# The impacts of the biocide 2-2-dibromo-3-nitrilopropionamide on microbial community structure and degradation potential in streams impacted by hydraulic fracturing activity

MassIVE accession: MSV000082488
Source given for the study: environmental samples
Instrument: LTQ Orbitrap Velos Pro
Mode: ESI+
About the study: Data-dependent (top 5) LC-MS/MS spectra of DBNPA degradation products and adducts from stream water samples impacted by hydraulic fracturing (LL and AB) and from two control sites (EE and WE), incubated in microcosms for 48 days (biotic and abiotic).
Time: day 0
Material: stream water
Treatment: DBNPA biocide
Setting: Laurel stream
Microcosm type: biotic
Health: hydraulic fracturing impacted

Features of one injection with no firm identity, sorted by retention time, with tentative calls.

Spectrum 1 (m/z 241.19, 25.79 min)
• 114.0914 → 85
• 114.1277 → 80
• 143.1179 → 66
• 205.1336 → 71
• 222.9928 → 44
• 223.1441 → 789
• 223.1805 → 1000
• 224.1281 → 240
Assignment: By mass alone: 114.1277 C7H16N+.

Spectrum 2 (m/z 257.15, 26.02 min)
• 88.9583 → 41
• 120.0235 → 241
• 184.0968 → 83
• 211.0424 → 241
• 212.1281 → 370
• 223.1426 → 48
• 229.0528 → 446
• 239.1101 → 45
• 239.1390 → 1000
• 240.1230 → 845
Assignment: Unknown.

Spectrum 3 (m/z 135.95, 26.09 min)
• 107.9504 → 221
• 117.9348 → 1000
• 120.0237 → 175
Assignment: Reads as inorganic or metal-containing ion. Estimated probability 0.80.

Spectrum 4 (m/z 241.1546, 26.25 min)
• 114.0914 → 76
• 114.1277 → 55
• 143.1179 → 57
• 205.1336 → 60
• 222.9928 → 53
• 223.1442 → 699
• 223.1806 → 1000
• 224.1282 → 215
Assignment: By mass alone: 114.1277 C7H16N+.

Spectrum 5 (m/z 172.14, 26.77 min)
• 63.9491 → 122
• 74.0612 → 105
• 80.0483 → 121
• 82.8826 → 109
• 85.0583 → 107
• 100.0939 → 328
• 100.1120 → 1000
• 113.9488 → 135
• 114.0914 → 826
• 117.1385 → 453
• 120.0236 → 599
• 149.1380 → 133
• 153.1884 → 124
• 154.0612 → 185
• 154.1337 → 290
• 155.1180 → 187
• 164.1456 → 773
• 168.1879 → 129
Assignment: By mass alone: 117.1385 C6H17N2+.

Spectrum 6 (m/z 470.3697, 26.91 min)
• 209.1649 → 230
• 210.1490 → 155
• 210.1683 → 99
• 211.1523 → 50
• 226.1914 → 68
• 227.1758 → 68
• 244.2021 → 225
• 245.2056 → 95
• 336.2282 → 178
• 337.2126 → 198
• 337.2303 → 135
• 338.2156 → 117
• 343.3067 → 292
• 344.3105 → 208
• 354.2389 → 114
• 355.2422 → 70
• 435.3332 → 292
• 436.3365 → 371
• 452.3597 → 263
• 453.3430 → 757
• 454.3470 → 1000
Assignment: Unassigned.

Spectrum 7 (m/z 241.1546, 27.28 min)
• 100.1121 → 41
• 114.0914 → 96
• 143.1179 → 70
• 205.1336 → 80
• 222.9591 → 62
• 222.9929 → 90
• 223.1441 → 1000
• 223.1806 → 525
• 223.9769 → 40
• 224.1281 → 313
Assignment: Unassigned.

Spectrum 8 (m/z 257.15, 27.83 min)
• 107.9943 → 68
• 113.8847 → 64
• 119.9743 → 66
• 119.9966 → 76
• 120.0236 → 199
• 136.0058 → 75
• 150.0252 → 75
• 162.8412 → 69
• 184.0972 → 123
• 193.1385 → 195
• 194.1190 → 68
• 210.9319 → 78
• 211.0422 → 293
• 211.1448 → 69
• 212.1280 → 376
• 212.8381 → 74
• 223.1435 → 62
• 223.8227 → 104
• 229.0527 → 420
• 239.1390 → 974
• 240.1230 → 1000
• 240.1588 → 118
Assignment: No annotation.

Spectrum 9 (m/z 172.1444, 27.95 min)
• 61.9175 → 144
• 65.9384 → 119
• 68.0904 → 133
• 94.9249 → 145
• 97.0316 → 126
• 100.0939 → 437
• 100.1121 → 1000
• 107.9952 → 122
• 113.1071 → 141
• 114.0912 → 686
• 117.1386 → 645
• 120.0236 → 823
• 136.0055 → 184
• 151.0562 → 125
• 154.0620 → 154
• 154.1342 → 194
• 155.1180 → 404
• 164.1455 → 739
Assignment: By mass alone: 117.1386 C6H17N2+, 113.1071 C6H13N2+, 100.1121 C6H14N+.

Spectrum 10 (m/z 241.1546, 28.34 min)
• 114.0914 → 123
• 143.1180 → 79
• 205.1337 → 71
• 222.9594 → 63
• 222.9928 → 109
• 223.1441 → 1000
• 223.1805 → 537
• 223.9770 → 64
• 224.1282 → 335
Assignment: Unassigned.

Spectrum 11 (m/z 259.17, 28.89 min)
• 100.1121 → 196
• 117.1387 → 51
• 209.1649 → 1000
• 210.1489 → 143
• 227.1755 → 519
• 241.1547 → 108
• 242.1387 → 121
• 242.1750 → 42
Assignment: By mass alone: 117.1387 C6H17N2+, 100.1121 C6H14N+.

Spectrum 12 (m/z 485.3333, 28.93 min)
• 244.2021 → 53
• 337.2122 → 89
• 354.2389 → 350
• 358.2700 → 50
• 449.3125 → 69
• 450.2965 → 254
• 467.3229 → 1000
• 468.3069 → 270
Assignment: Unknown.

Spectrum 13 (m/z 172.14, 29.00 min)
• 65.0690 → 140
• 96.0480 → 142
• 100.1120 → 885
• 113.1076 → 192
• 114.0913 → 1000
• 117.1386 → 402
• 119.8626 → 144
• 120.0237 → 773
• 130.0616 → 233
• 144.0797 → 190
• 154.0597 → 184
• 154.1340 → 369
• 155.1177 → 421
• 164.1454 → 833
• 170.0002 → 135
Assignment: Unassigned.

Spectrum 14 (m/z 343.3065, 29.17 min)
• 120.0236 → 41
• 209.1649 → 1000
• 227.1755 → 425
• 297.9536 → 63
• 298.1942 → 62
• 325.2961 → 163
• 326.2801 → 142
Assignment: No confident match or formula.

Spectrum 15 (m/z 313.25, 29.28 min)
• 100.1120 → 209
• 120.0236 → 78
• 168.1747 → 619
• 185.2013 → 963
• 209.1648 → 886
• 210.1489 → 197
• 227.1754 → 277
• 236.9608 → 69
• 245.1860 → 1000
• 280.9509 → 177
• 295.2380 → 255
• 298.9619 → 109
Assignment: By mass alone: 168.1747 C11H22N+, 100.1120 C6H14N+.

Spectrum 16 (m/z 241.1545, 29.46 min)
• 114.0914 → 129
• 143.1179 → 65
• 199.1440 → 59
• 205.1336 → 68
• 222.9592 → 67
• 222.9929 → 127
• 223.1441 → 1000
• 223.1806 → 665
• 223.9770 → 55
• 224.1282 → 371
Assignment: No annotation.

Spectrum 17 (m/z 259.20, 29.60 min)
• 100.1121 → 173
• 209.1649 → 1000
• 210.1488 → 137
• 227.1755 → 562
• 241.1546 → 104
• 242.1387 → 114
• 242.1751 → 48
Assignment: By mass alone: 100.1121 C6H14N+.

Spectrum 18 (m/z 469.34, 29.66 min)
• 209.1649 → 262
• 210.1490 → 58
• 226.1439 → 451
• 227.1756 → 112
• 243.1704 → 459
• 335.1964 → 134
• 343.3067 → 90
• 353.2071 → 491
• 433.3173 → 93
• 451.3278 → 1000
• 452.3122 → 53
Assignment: No confident match or formula.

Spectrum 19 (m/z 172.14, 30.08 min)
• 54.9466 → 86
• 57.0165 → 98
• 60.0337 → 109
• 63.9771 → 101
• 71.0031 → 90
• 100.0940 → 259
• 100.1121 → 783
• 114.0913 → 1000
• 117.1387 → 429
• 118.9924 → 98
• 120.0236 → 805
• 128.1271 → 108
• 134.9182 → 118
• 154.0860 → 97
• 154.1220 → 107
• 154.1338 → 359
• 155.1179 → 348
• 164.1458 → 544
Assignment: Unassigned.

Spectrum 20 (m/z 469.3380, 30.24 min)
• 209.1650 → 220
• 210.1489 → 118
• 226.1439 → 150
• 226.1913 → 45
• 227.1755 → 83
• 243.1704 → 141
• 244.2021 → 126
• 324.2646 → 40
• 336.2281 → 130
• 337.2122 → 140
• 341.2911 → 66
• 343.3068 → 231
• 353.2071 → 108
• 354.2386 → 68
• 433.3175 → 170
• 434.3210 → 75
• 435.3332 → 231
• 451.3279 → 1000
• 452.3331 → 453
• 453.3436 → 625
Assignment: No confident match or formula.

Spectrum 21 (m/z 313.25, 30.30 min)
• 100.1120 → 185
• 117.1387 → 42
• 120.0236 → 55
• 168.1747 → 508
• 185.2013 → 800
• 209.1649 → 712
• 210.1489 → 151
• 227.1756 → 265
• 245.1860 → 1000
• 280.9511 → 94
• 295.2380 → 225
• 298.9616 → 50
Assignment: By mass alone: 168.1747 C11H22N+, 100.1120 C6H14N+.

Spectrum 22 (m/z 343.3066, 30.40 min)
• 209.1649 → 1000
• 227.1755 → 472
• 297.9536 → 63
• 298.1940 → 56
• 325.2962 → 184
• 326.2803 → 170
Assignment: No confident match or formula.
